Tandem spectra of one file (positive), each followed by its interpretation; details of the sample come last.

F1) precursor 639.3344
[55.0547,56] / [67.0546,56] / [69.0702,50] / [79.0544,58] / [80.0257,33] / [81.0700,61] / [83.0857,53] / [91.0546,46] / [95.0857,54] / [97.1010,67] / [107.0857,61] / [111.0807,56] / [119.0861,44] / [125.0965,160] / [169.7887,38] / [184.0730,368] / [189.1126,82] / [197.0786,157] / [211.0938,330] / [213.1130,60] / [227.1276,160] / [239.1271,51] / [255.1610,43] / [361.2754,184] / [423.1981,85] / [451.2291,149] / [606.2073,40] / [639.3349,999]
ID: Small ions: 125.0965 C8H13O+, 119.0861 C9H11+, 111.0807 C7H11O+, 107.0857 C8H11+, 97.1010 C7H13+, 95.0857 C7H11+, 91.0546 C7H7+, 83.0857 C6H11+, 81.0700 C6H9+, 79.0544 C6H7+, 69.0702 C5H9+, 67.0546 C5H7+, 55.0547 C4H7+. Tentative formulas, best first: C31H52NaO12+ (100% of fragment height). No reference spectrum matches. Retention time: 347 s.

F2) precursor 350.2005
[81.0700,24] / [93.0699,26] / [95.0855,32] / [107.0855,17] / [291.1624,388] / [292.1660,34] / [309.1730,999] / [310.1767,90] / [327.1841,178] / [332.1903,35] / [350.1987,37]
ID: No confident formula. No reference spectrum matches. Retention time: 354 s.

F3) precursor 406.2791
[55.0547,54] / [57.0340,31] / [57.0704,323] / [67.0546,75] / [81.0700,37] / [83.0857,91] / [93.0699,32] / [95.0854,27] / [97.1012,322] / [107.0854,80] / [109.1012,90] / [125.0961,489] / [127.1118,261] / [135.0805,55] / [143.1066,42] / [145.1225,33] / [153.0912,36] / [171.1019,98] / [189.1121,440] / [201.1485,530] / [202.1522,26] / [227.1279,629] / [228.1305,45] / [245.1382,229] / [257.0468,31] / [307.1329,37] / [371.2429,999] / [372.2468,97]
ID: Ion formula probably C20H40NO7+. Retention time: 353 s.
Assigned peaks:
  m/z 55.0547 C4H7+
  m/z 57.0704 C4H9+
  m/z 67.0546 C5H7+
  m/z 83.0857 C6H11+
  m/z 97.1012 C7H13+
  m/z 107.0854 C8H11+
  m/z 109.1012 C8H13+
  m/z 125.0961 C8H13O+
  m/z 127.1118 C8H15O+
  m/z 135.0805 C9H11O+
  m/z 143.1066 C8H15O2+
  m/z 171.1019 C9H15O3+
  m/z 189.1121 C9H17O4+
  m/z 201.1485 C11H21O3+
  m/z 245.1382 C12H21O5+
  m/z 371.2429 C20H35O6+ loss of H2O + NH3

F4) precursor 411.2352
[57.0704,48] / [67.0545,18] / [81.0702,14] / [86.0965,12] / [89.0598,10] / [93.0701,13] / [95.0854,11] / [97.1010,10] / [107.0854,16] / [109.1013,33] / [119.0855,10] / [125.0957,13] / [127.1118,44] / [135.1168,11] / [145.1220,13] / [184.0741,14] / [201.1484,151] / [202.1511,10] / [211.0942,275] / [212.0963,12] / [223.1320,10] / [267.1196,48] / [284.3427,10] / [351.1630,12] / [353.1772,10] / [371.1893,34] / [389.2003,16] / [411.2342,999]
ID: Ion formula probably C20H36NaO7+. Retention time: 348 s.
Assigned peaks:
  m/z 57.0704 C4H9+
  m/z 67.0545 C5H7+
  m/z 81.0702 C6H9+
  m/z 93.0701 C7H9+
  m/z 95.0854 C7H11+
  m/z 107.0854 C8H11+
  m/z 109.1013 C8H13+
  m/z 125.0957 C8H13O+
  m/z 127.1118 C8H15O+
  m/z 145.1220 C8H17O2+
  m/z 201.1484 C11H21O3+
  m/z 211.0942 C9H16NaO4+
  m/z 267.1196 C12H20NaO5+
  m/z 411.2342 C20H36NaO7+ precursor

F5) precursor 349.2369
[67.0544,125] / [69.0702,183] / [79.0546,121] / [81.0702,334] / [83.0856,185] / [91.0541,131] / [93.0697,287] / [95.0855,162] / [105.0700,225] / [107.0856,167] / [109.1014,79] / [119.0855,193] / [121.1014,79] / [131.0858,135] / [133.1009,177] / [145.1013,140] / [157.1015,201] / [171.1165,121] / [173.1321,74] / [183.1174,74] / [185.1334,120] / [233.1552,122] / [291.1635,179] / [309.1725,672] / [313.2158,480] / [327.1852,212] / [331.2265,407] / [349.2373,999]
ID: The ion is C21H33O4+. (p = 1.00). Retention time: 347 s.
Assigned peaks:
  m/z 67.0544 C5H7+
  m/z 69.0702 C5H9+
  m/z 79.0546 C6H7+
  m/z 81.0702 C6H9+
  m/z 83.0856 C6H11+
  m/z 91.0541 C7H7+
  m/z 93.0697 C7H9+
  m/z 95.0855 C7H11+
  m/z 105.0700 C8H9+
  m/z 107.0856 C8H11+
  m/z 109.1014 C8H13+
  m/z 119.0855 C9H11+
  m/z 121.1014 C9H13+
  m/z 131.0858 C10H11+
  m/z 133.1009 C10H13+
  m/z 145.1013 C11H13+
  m/z 157.1015 C12H13+
  m/z 171.1165 C13H15+
  m/z 173.1321 C13H17+
  m/z 183.1174 C14H15+
  m/z 185.1334 C14H17+
  m/z 313.2158 C21H29O2+ loss of 2 H2O
  m/z 331.2265 C21H31O3+ loss of H2O
  m/z 349.2373 C21H33O4+ precursor

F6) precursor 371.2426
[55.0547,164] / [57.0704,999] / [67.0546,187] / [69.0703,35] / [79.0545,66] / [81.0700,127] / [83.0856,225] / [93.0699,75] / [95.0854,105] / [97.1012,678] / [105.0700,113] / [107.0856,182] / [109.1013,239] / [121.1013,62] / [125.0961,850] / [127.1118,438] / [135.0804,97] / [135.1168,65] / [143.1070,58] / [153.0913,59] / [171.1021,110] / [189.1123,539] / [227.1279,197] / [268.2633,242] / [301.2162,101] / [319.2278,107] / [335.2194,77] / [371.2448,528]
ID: Ion formula probably C20H35O6+. (p = 0.88). Retention time: 353 s.
Assigned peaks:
  m/z 55.0547 C4H7+
  m/z 57.0704 C4H9+
  m/z 67.0546 C5H7+
  m/z 79.0545 C6H7+
  m/z 81.0700 C6H9+
  m/z 83.0856 C6H11+
  m/z 93.0699 C7H9+
  m/z 95.0854 C7H11+
  m/z 97.1012 C7H13+
  m/z 105.0700 C8H9+
  m/z 107.0856 C8H11+
  m/z 109.1013 C8H13+
  m/z 121.1013 C9H13+
  m/z 125.0961 C8H13O+
  m/z 127.1118 C8H15O+
  m/z 135.0804 C9H11O+
  m/z 135.1168 C10H15+
  m/z 143.1070 C8H15O2+
  m/z 153.0913 C9H13O2+
  m/z 171.1021 C9H15O3+
  m/z 189.1123 C9H17O4+
  m/z 227.1279 C12H19O4+
  m/z 371.2448 C20H35O6+ precursor

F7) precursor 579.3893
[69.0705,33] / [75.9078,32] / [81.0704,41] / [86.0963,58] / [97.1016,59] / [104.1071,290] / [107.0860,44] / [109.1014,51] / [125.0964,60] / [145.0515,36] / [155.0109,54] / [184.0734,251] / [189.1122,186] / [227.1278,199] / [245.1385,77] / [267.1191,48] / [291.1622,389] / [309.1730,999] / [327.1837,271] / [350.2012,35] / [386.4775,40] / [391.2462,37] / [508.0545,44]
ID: Small ions: 125.0964 C8H13O+, 109.1014 C8H13+, 104.1071 C5H14NO+, 97.1016 C7H13+, 86.0963 C5H12N+. No confident formula. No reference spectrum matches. Retention time: 355 s.

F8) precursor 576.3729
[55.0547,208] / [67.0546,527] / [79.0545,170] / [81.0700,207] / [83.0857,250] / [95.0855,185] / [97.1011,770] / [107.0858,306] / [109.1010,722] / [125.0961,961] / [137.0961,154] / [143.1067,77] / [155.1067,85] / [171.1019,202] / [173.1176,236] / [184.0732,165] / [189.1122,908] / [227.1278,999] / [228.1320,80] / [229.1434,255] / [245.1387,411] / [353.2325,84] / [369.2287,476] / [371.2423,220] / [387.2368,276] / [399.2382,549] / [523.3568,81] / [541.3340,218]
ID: Ion formula probably C29H54NO10+. Retention time: 350 s.
Assigned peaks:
  m/z 55.0547 C4H7+
  m/z 67.0546 C5H7+
  m/z 79.0545 C6H7+
  m/z 81.0700 C6H9+
  m/z 83.0857 C6H11+
  m/z 95.0855 C7H11+
  m/z 97.1011 C7H13+
  m/z 107.0858 C8H11+
  m/z 109.1010 C8H13+
  m/z 125.0961 C8H13O+
  m/z 137.0961 C9H13O+
  m/z 143.1067 C8H15O2+
  m/z 155.1067 C9H15O2+
  m/z 171.1019 C9H15O3+
  m/z 173.1176 C9H17O3+
  m/z 184.0732 C9H12O4+•
  m/z 189.1122 C9H17O4+
  m/z 227.1278 C12H19O4+
  m/z 229.1434 C12H21O4+
  m/z 245.1387 C12H21O5+
  m/z 353.2325 C20H33O5+
  m/z 369.2287 C20H33O6+
  m/z 371.2423 C20H35O6+
  m/z 387.2368 C20H35O7+
  m/z 399.2382 C21H35O7+

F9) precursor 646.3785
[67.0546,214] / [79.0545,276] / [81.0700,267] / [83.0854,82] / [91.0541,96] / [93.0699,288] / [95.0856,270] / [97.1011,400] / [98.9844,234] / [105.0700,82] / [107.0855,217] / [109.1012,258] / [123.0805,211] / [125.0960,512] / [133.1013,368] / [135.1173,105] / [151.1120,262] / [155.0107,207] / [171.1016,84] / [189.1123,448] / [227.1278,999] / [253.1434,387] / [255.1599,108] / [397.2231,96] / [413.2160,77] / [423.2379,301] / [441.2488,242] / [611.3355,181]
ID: Tentative formulas, best first: C32H56NO12+ (88% of fragment height). Top candidate: [M+NH4]+ of C32H52O12. If C32H56NO12+: assigned ions: 441.2488 C23H37O8+, 423.2379 C23H35O7+, 413.2160 C21H33O8+, 397.2231 C21H33O7+, 255.1599 C14H23O4+, 253.1434 C14H21O4+, 227.1278 C12H19O4+, 189.1123 C9H17O4+, 171.1016 C9H15O3+, 151.1120 C10H15O+, 135.1173 C10H15+, 133.1013 C10H13+, 125.0960 C8H13O+, 123.0805 C8H11O+, 109.1012 C8H13+, 107.0855 C8H11+, 105.0700 C8H9+, 97.1011 C7H13+, 95.0856 C7H11+, 93.0699 C7H9+, 91.0541 C7H7+, 83.0854 C6H11+, 81.0700 C6H9+, 79.0545 C6H7+, 67.0546 C5H7+. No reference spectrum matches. Retention time: 353 s.

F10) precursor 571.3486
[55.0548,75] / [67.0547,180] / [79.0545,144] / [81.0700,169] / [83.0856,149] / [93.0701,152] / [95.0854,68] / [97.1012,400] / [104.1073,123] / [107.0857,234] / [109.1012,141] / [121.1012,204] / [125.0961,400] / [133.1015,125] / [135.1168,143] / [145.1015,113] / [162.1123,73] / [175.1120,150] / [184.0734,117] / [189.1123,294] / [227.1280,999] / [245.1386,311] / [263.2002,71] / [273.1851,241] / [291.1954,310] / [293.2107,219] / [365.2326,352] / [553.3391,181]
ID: Ion C31H47N4O6+, likely [M+H]+ of C31H46N4O6; structure open. (p = 0.74). Retention time: 345 s.
Ranked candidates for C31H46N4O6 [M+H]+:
  CC(C)CCC(C)C1CCC2C3CCC(=NNc4ccc([N+](=O)[O-])cc4[N+](=O)[O-])C(C)(CCC(=O)O)C3CCC12C: 0.39
  other: 0.61
Assigned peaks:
  m/z 55.0548 C4H7+
  m/z 67.0547 C5H7+
  m/z 79.0545 C6H7+
  m/z 81.0700 C6H9+
  m/z 83.0856 C6H11+
  m/z 93.0701 C7H9+
  m/z 95.0854 C7H11+
  m/z 97.1012 C7H13+
  m/z 104.1073 C5H14NO+
  m/z 107.0857 C8H11+
  m/z 109.1012 C8H13+
  m/z 121.1012 C9H13+
  m/z 125.0961 C8H13O+
  m/z 133.1015 C10H13+
  m/z 135.1168 C10H15+
  m/z 145.1015 C11H13+
  m/z 162.1123 C7H16NO3+
  m/z 175.1120 C12H15O+
  m/z 184.0734 C9H12O4+•
  m/z 189.1123 C9H17O4+
  m/z 227.1280 C12H19O4+
  m/z 263.2002 C17H27O2+
  m/z 273.1851 C18H25O2+
  m/z 291.1954 C18H27O3+
  m/z 293.2107 C18H29O3+
  m/z 553.3391 C31H45N4O5+ loss of H2O

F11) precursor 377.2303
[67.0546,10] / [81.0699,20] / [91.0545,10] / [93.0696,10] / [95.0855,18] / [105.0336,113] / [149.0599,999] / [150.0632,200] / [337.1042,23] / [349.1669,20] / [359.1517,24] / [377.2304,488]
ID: Ion formula probably C20H34NaO5+. This ion alone may not settle the call. (p = 0.71). Retention time: 346 s.
Assigned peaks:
  m/z 105.0336 C7H5O+
  m/z 149.0599 C9H9O2+
  m/z 377.2304 C20H34NaO5+ precursor

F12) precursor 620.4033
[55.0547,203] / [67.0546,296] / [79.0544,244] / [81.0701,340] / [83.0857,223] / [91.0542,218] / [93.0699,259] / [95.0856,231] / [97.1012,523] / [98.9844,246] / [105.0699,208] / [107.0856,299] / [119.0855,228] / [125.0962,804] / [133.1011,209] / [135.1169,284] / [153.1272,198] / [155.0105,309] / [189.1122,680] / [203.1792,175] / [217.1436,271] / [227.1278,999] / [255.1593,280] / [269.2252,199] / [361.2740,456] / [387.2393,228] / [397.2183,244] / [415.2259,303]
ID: Small ions: 135.1169 C10H15+, 133.1011 C10H13+, 119.0855 C9H11+, 107.0856 C8H11+, 105.0699 C8H9+, 97.1012 C7H13+, 95.0856 C7H11+, 93.0699 C7H9+, 91.0542 C7H7+, 83.0857 C6H11+, 81.0701 C6H9+, 79.0544 C6H7+, 67.0546 C5H7+, 55.0547 C4H7+. No confident formula. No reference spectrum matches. Retention time: 355 s.

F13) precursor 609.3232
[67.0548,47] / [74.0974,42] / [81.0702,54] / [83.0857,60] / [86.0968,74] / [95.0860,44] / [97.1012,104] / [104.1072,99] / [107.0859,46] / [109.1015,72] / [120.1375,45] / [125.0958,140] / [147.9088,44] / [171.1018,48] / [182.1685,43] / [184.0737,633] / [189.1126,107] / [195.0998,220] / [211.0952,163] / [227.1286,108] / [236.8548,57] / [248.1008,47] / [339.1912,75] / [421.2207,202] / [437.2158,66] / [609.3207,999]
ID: Small ions: 171.1018 C9H15O3+, 109.1015 C8H13+, 107.0859 C8H11+, 104.1072 C5H14NO+, 97.1012 C7H13+, 95.0860 C7H11+, 86.0968 C5H12N+, 83.0857 C6H11+, 81.0702 C6H9+, 67.0548 C5H7+. No confident formula. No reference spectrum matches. Retention time: 352 s.

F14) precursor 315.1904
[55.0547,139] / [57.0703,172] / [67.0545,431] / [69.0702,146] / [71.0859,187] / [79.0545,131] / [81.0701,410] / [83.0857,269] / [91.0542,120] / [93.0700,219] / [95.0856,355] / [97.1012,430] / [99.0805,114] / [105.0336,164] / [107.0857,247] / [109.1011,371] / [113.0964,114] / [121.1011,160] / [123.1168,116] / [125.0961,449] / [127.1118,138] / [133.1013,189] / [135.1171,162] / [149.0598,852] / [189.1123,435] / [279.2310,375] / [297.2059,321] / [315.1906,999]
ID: Small ions: 135.1171 C10H15+, 133.1013 C10H13+, 127.1118 C8H15O+, 123.1168 C9H15+, 121.1011 C9H13+, 113.0964 C7H13O+, 109.1011 C8H13+, 107.0857 C8H11+, 97.1012 C7H13+, 95.0856 C7H11+, 93.0700 C7H9+, 91.0542 C7H7+, 83.0857 C6H11+, 81.0701 C6H9+, 79.0545 C6H7+, 71.0859 C5H11+, 69.0702 C5H9+, 67.0545 C5H7+, 57.0703 C4H9+, 55.0547 C4H7+. Tentative formulas, best first: C15H27N2O5+ (89% of fragment height). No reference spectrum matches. Retention time: 350 s.

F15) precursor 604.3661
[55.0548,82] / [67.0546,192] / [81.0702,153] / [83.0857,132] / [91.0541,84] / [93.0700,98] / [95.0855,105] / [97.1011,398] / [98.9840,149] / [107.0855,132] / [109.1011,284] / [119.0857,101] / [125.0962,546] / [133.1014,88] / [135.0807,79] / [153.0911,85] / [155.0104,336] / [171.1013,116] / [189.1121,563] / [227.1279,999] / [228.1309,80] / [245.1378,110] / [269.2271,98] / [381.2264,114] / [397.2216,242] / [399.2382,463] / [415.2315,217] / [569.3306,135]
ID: Ion formula probably C30H54NO11+. Retention time: 352 s.
Assigned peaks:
  m/z 55.0548 C4H7+
  m/z 67.0546 C5H7+
  m/z 81.0702 C6H9+
  m/z 83.0857 C6H11+
  m/z 91.0541 C7H7+
  m/z 93.0700 C7H9+
  m/z 95.0855 C7H11+
  m/z 97.1011 C7H13+
  m/z 107.0855 C8H11+
  m/z 109.1011 C8H13+
  m/z 119.0857 C9H11+
  m/z 125.0962 C8H13O+
  m/z 133.1014 C10H13+
  m/z 135.0807 C9H11O+
  m/z 153.0911 C9H13O2+
  m/z 171.1013 C9H15O3+
  m/z 189.1121 C9H17O4+
  m/z 227.1279 C12H19O4+
  m/z 245.1378 C12H21O5+
  m/z 269.2271 C20H29+
  m/z 381.2264 C21H33O6+
  m/z 397.2216 C21H33O7+
  m/z 399.2382 C21H35O7+
  m/z 415.2315 C21H35O8+
  m/z 569.3306 C30H49O10+ loss of H2O + NH3
